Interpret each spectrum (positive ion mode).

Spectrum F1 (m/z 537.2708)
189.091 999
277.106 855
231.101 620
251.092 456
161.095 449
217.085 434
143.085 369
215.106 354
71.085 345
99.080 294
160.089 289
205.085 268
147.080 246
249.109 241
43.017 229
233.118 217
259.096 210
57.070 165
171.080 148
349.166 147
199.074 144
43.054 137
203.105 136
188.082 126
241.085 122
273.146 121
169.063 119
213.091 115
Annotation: C28H41O10+; most likely C28H40O10 as [M+H]+. No structure assigned. Estimated probability 0.84. Retention time: 3.8 min.
Peak assignments: 277.106: C15H17O5+; 259.096: C15H15O4+; 241.085: C15H13O3+; 231.101: C14H15O3+; 217.085: C13H13O3+; 215.106: C14H15O2+; 213.091: C14H13O2+; 205.085: C12H13O3+; 203.105: C13H15O2+; 199.074: C13H11O2+; 189.091: C12H13O2+; 188.082: C12H12O2+•; 171.080: C12H11O+; 161.095: C11H13O+; 160.089: C11H12O+•; 147.080: C10H11O+; 143.085: C11H11+; 99.080: C6H11O+; 71.085: C5H11+; 57.070: C4H9+; 43.054: C3H7+; 43.017: C2H3O+

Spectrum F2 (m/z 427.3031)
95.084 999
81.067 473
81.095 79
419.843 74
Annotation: Tentative composition C22H44NaO6+. Retention time: 3.8 min.

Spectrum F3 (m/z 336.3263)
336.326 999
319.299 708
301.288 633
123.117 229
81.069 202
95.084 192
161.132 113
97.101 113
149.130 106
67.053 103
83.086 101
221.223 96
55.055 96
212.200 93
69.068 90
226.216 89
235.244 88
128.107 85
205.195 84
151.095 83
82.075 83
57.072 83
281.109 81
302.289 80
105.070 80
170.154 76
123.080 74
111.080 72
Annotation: Tentatively the lipid FA 22:2 amide (C22H41NO, [M+H]+). Estimated probability 0.56. Retention time: 3.8 min.
Peak assignments: 336.326: C22H42NO+ (precursor); 319.299: C22H39O+ (loss of NH3); 301.288: C22H37+ (loss of H2O + NH3); 226.216: C14H28NO+; 212.200: C13H26NO+; 205.195: C15H25+; 170.154: C10H20NO+; 161.132: C12H17+; 128.107: C7H14NO+; 123.117: C9H15+; 123.080: C8H11O+; 111.080: C7H11O+; 105.070: C8H9+; 97.101: C7H13+; 95.084: C7H11+; 83.086: C6H11+; 81.069: C6H9+; 67.053: C5H7+; 55.055: C4H7+

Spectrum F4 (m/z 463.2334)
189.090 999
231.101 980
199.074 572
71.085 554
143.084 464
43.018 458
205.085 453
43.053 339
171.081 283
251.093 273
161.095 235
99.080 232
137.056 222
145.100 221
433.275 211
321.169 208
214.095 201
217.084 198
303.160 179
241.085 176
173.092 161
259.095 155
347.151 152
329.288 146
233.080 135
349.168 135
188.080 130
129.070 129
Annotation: Tentative composition C25H35O8+. This scan alone may not settle the call. Estimated probability 0.79. Retention time: 3.6 min.
Peak assignments: 321.169: C18H25O5+; 259.095: C15H15O4+; 241.085: C15H13O3+; 233.080: C13H13O4+; 231.101: C14H15O3+; 205.085: C12H13O3+; 189.090: C12H13O2+; 145.100: C11H13+; 129.070: C10H9+; 99.080: C6H11O+; 71.085: C5H11+; 43.018: C2H3O+

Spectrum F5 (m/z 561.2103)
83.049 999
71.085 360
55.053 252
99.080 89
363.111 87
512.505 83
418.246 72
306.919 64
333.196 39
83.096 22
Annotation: C27H38KO10+; most likely C27H38O10 as [M+K]+. No structure assigned. Another ion of the same compound would help confirm this. Estimated probability 0.73. Retention time: 3.8 min.
Peak assignments: 99.080: C6H11O+; 83.049: C5H7O+; 71.085: C5H11+

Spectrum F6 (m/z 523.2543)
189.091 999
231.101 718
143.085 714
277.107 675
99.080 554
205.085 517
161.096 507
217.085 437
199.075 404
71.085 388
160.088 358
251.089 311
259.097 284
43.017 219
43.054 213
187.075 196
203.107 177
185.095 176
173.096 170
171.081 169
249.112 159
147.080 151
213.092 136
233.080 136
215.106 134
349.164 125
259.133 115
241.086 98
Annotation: Tentative composition C27H39O10+. Estimated probability 0.72. Retention time: 3.6 min.
Peak assignments: 349.164: C19H25O6+; 277.107: C15H17O5+; 259.133: C16H19O3+; 249.112: C14H17O4+; 241.086: C15H13O3+; 233.080: C13H13O4+; 231.101: C14H15O3+; 217.085: C13H13O3+; 215.106: C14H15O2+; 205.085: C12H13O3+; 203.107: C13H15O2+; 199.075: C13H11O2+; 189.091: C12H13O2+; 187.075: C12H11O2+; 185.095: C13H13O+; 173.096: C12H13O+; 161.096: C11H13O+; 160.088: C11H12O+•; 147.080: C10H11O+; 143.085: C11H11+; 99.080: C6H11O+; 71.085: C5H11+; 43.054: C3H7+; 43.017: C2H3O+

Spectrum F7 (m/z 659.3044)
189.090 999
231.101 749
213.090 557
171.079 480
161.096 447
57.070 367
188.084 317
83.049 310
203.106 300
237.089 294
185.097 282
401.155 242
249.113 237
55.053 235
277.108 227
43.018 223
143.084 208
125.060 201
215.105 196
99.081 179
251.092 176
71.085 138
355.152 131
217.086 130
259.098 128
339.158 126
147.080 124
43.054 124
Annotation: C33H48NaO12+; most likely C33H48O12 as [M+Na]+. No structure assigned. This scan alone may not settle the call. Estimated probability 0.80. Retention time: 3.8 min.
Peak assignments: 401.155: C20H26NaO7+; 339.158: C21H23O4+; 237.089: C14H14NaO2+; 231.101: C14H15O3+; 217.086: C13H13O3+; 215.105: C14H15O2+; 213.090: C14H13O2+; 203.106: C13H15O2+; 189.090: C12H13O2+; 185.097: C13H13O+; 171.079: C12H11O+; 161.096: C11H13O+; 147.080: C10H11O+; 125.060: C7H9O2+; 99.081: C6H11O+; 83.049: C5H7O+; 71.085: C5H11+; 57.070: C4H9+; 55.053: C4H7+; 43.054: C3H7+; 43.018: C2H3O+
Possible structures for C33H48O12 [M+Na]+ (probability): CC=C(C)C(=O)OC1C(C)=C2C(C1OC(=O)CCCCCC)C(C)(OC(C)=O)CC(OC(=O)CCC)C1(O)C2OC(=O)C1(C)O (in silico): 0.08; CC=C(C)C(=O)OC1C(C)=C2C(C1OC(=O)CCCCCCC)C(C)(OC(C)=O)CC(OC(=O)CC)C1(O)C2OC(=O)C1(C)O: 0.06; CC=C(C)C(=O)OC1C(C)=C2C(C1OC(=O)CCCCC)C(C)(OC(C)=O)CC(OC(=O)CCC)C1(O)C2OC2OCOC21C: 0.04; none of these: 0.82

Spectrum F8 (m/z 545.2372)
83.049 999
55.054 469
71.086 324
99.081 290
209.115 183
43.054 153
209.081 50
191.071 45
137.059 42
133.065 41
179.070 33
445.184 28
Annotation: [M+Na]+ of C27H38O10; best candidate, uncertain: Neohelmanthicin C, CC=C(C)C(=O)OC(c1cc(OC)c2c(c1)OCO2)C(C)OC(=O)C(C)(O)C(C)OC(=O)CCCCC. Estimated probability 0.58. Retention time: 3.7 min.
Peak assignments: 209.115: C10H18NaO3+; 209.081: C11H13O4+; 191.071: C11H11O3+; 137.059: C8H9O2+; 133.065: C9H9O+; 99.081: C6H11O+; 83.049: C5H7O+; 71.086: C5H11+; 55.054: C4H7+; 43.054: C3H7+
Possible structures for C27H38O10 [M+Na]+ (probability): Neohelmanthicin C, CC=C(C)C(=O)OC(c1cc(OC)c2c(c1)OCO2)C(C)OC(=O)C(C)(O)C(C)OC(=O)CCCCC: 0.58; none of these: 0.42

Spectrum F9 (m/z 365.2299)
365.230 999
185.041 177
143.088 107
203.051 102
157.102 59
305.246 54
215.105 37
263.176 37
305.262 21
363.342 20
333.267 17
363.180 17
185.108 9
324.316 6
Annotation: Tentative composition C19H34NaO5+. Another ion of the same compound would help confirm this. Retention time: 3.7 min.

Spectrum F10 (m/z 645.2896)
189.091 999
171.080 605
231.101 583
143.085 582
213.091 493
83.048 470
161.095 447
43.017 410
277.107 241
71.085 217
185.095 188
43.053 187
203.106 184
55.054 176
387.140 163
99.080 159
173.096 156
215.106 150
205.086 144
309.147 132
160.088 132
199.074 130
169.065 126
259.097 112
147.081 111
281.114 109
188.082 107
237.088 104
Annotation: C32H46NaO12+; most likely C32H46O12 as [M+Na]+. No structure assigned. Another ion of the same compound would help confirm this. Estimated probability 0.87. Retention time: 3.6 min.
Peak assignments: 387.140: C19H24NaO7+; 309.147: C18H22NaO3+; 281.114: C16H18NaO3+; 277.107: C15H17O5+; 259.097: C15H15O4+; 237.088: C14H14NaO2+; 231.101: C14H15O3+; 215.106: C14H15O2+; 213.091: C14H13O2+; 205.086: C12H13O3+; 203.106: C13H15O2+; 199.074: C13H11O2+; 189.091: C12H13O2+; 188.082: C12H12O2+•; 185.095: C13H13O+; 173.096: C12H13O+; 171.080: C12H11O+; 169.065: C12H9O+; 161.095: C11H13O+; 160.088: C11H12O+•; 147.081: C10H11O+; 143.085: C11H11+; 99.080: C6H11O+; 83.048: C5H7O+; 71.085: C5H11+; 55.054: C4H7+; 43.053: C3H7+; 43.017: C2H3O+

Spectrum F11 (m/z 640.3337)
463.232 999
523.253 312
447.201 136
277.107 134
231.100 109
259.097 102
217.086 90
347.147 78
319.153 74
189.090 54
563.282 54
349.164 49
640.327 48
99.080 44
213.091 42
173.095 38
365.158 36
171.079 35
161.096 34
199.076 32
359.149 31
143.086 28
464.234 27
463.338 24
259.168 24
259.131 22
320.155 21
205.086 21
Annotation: C32H50NO12+; most likely C32H46O12 as [M+NH4]+. No structure assigned. Estimated probability 0.80. Retention time: 3.6 min.
Peak assignments: 640.327: C32H50NO12+ (precursor); 563.282: C30H43O10+ (loss of C2H7NO2); 523.253: C27H39O10+; 463.232: C25H35O8+; 447.201: C24H31O8+; 349.164: C19H25O6+; 319.153: C18H23O5+; 277.107: C15H17O5+; 231.100: C14H15O3+; 217.086: C13H13O3+; 213.091: C14H13O2+; 99.080: C6H11O+
Possible structures for C32H46O12 [M+NH4]+ (probability): thapsigargicin, CC=C(C)C(=O)OC1C(C)=C2C(C1OC(=O)CCCCC)C(C)(OC(C)=O)CC(OC(=O)CCC)C1(O)C2OC(=O)C1(C)O: 0.49; none of these: 0.51

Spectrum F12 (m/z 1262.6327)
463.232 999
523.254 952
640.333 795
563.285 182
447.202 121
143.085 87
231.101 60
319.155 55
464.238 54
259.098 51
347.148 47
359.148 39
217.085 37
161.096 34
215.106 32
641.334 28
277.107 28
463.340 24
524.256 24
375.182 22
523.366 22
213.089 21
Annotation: Tentative composition C64H96NO24+. Another ion of the same compound would help confirm this. Much of the strong signal is not assigned to this ion. Retention time: 3.6 min.

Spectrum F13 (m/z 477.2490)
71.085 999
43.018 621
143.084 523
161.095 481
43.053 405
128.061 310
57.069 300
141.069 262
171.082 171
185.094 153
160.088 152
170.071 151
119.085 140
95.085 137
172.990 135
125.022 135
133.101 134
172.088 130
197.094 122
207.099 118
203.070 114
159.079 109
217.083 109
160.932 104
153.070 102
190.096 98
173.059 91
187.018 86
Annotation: Tentative composition C26H37O8+. This scan alone may not settle the call. Estimated probability 0.76. Retention time: 3.8 min.
Peak assignments: 203.070: C12H11O3+; 173.059: C11H9O2+; 172.088: C12H12O+•; 161.095: C11H13O+; 160.088: C11H12O+•; 159.079: C11H11O+; 153.070: C12H9+; 141.069: C11H9+; 133.101: C10H13+; 128.061: C10H8+•; 125.022: C6H5O3+; 119.085: C9H11+; 95.085: C7H11+; 71.085: C5H11+; 57.069: C4H9+; 43.018: C2H3O+

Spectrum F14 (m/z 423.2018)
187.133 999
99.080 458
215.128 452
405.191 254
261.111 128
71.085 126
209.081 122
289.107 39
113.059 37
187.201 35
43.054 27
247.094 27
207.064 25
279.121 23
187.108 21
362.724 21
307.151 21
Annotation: Tentative composition C22H31O8+. This scan alone may not settle the call. Estimated probability 0.69. Retention time: 3.7 min.
Peak assignments: 405.191: C22H29O7+ (loss of H2O); 215.128: C11H19O4+; 209.081: C11H13O4+; 187.133: C10H19O3+; 99.080: C6H11O+; 71.085: C5H11+

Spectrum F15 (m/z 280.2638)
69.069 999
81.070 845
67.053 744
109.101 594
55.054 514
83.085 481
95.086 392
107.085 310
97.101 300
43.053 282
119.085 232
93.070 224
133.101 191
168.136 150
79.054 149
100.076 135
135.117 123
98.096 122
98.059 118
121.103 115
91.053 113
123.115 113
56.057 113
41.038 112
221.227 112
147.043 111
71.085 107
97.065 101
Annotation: Tentatively the lipid FA 18:2 amide (C18H33NO, [M+H]+). Estimated probability 0.64. Retention time: 3.9 min.
Peak assignments: 221.227: C16H29+ (loss of C2H5NO); 135.117: C10H15+; 133.101: C10H13+; 119.085: C9H11+; 109.101: C8H13+; 107.085: C8H11+; 100.076: C5H10NO+; 98.096: C6H12N+; 98.059: C5H8NO+; 97.101: C7H13+; 97.065: C6H9O+; 95.086: C7H11+; 93.070: C7H9+; 91.053: C7H7+; 83.085: C6H11+; 81.070: C6H9+; 79.054: C6H7+; 71.085: C5H11+; 69.069: C5H9+; 67.053: C5H7+; 55.054: C4H7+; 43.053: C3H7+; 41.038: C3H5+

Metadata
Source: Thapsia garganica
Preparation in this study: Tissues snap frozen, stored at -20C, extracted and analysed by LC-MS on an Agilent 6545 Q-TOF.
Title: Thapsia Chemical Defense
Keywords: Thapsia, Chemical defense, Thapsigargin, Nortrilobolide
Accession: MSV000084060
